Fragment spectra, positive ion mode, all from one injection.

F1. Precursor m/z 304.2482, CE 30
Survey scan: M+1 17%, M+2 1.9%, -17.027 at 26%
• (55.055 1)
• (69.071 28) = C5H9+
• (70.074 1)
• (71.050 2)
• (83.086 1)
• (89.061 1)
• (111.117 100) = C8H15+
• (112.121 8)
• (199.170 7) = C12H23O2+
• (200.174 1)
Annotation?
[M+NH4]+ of C16H30O4, probably 2,2,4-Trimethyl-1,3-pentadienol diisobutyrate, CC(C)C(=O)OCC(C)(C)C(OC(=O)C(C)C)C(C)C. Estimated probability 0.87. tR 1002 s.
Structure candidates for C16H30O4 [M+NH4]+, most likely first: 2,2,4-Trimethyl-1,3-pentadienol diisobutyrate, CC(C)C(=O)OCC(C)(C)C(OC(=O)C(C)C)C(C)C 0.87; (3-butanoyloxy-2,2,4-trimethylpentyl) butanoate, CCCC(=O)OCC(C)(C)C(OC(=O)CCC)C(C)C 0.04; not listed 0.09

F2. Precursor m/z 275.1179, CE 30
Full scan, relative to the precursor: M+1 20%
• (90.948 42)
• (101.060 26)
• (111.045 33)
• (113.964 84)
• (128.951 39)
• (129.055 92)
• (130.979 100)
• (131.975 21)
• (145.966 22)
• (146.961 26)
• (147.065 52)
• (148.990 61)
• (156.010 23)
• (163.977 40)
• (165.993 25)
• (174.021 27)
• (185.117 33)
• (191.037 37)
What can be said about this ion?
Probably not a sample metabolite as such: iron adduct ion, FeC11H25NO3+. Estimated probability 0.91. tR 1003 s.

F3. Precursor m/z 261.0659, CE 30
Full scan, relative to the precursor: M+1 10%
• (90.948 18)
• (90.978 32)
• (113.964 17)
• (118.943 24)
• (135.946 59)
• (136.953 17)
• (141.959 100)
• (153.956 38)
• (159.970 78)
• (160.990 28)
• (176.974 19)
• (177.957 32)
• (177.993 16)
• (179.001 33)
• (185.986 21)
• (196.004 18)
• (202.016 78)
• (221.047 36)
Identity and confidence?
Probably not a sample metabolite as such: iron adduct ion, FeC9H19NO4+. Estimated probability 0.83. tR 1009 s.

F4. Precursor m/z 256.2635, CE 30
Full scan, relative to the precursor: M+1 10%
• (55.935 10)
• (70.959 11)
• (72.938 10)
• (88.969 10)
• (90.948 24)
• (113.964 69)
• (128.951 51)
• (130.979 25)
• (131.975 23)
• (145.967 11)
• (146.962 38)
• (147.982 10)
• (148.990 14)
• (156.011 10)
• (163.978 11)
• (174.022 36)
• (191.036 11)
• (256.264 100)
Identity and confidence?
Ion formula probably C16H34NO+. This spectrum alone may not be enough to confirm it. Much of the strong signal is not assigned to this ion. tR 1009 s.

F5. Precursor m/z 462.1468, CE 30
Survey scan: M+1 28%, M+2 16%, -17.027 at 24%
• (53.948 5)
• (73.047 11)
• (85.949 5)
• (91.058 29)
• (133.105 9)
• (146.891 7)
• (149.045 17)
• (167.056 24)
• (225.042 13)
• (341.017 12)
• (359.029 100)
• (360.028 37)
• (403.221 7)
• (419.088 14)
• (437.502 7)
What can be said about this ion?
Reads as siloxane background ion. Estimated probability 0.95. tR 1010 s.

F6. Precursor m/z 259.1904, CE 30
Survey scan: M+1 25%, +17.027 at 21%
• (57.071 35) = C4H9+
• (83.050 7) = C5H7O+
• (101.060 60) = C5H9O2+
• (111.045 63) = C6H7O2+
• (113.060 12) = C6H9O2+
• (129.055 100) = C6H9O3+
• (133.950 8)
• (139.964 9)
• (147.066 58) = C6H11O4+
• (156.975 13)
• (157.974 9)
• (171.102 17) = C9H15O3+ (loss of C5H12O)
• (172.954 8)
• (174.985 97)
• (175.985 8)
• (185.118 14) = C10H17O3+ (loss of C4H10O)
• (200.021 10)
• (217.032 34)
What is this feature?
[M+H]+ of C14H26O4; best candidate, uncertain: dibutyladipate, CCCCOC(=O)CCCCC(=O)OCCCC. Estimated probability 0.54. tR 1014 s.
Structure candidates for C14H26O4 [M+H]+, most likely first: dibutyladipate, CCCCOC(=O)CCCCC(=O)OCCCC 0.54; Diisobutyl adipate, CC(C)COC(=O)CCCCC(=O)OCC(C)C 0.19; not listed 0.27

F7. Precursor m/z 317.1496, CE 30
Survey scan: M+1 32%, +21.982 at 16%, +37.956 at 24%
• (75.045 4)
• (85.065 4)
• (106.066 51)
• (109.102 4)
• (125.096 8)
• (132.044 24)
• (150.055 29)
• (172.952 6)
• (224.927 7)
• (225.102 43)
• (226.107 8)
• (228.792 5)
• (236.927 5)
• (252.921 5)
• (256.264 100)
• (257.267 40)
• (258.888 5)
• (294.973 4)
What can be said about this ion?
No confident match or formula. tR 1015 s.

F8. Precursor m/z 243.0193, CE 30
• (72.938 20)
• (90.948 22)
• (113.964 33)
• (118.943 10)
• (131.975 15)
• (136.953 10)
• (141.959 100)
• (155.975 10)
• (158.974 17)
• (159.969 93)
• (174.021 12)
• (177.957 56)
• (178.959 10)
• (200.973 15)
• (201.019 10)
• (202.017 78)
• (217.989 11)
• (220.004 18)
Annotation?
Reads as inorganic or metal-containing ion. Estimated probability 0.80. tR 1019 s.

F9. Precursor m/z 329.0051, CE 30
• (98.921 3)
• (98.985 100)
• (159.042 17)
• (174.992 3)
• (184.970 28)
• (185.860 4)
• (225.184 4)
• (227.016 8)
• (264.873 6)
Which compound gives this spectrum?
Reads as inorganic or metal-containing ion. This scan alone may not settle the call. Estimated probability 0.78. tR 1024 s.

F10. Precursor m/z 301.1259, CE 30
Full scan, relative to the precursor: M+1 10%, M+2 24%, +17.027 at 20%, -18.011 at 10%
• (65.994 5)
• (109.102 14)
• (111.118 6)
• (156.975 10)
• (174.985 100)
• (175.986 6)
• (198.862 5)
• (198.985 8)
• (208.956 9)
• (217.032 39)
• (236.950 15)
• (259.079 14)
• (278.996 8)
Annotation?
Neutral losses: C3H6 to 259.079. Formula candidates: C18H21O2S+ 0.47. tR 1024 s.

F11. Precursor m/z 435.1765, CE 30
• (57.034 9) = C3H5O+
• (63.987 2)
• (75.045 15) = C3H7O2+
• (90.977 5)
• (93.055 25) = C3H9O3+
• (106.066 3)
• (109.102 5) = C8H13+
• (116.093 3)
• (132.045 8) = C8H6NO+
• (150.057 3)
• (153.112 3)
• (154.123 100) = C9H16NO+
• (155.126 4)
• (171.150 64) = C9H19N2O+
• (206.081 3)
• (225.102 3)
• (279.955 3)
• (417.168 4)
Annotation?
Ion formula probably C21H27N2O8+. This ion alone may not settle the call. Estimated probability 0.77. The spectrum may be mixed. tR 1026 s.

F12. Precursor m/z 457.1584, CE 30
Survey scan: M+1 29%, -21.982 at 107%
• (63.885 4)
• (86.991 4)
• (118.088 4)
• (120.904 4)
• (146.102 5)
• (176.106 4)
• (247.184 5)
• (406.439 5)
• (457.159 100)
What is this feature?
The ion is C21H26N2NaO8+. This ion alone may not settle the call. tR 1027 s.

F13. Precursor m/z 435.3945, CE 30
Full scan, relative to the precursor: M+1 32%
• (56.050 3)
• (57.035 5) = C3H5O+
• (75.045 12) = C3H7O2+
• (90.977 3)
• (93.056 16)
• (106.066 4) = C7H8N+
• (109.102 6) = C8H13+
• (111.117 2)
• (131.161 2)
• (132.045 9) = C8H6NO+
• (150.056 3)
• (154.123 100) = C9H16NO+
• (155.127 7)
• (171.150 70) = C9H19N2O+
• (172.153 7)
• (254.951 2)
• (325.118 3)
• (334.872 2)
Identity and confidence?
The ion is C27H51N2O2+. This scan alone may not settle the call. Estimated probability 0.98. tR 1029 s.

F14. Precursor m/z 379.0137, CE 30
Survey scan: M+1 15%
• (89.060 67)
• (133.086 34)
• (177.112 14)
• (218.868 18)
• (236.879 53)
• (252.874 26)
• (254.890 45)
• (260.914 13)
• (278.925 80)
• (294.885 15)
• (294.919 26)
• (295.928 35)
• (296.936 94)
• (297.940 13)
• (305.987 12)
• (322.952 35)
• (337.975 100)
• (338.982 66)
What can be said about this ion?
Reads as inorganic or metal-containing ion. Estimated probability 0.80. tR 1031 s.

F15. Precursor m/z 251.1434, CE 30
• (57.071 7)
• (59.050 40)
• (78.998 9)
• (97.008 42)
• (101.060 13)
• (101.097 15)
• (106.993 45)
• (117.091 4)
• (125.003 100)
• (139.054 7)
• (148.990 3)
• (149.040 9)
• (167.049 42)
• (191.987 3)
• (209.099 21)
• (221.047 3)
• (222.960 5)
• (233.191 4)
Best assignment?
No confident match or formula. The spectrum may be mixed. tR 1033 s.

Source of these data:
Species named by the depositors: Reticulitermes speratus
Mass spectrometer: Q Exactive
This injection: tissue: Worker midgut content; organism: Reticulitermes speratus; isolate: WMC_MT548
Accession: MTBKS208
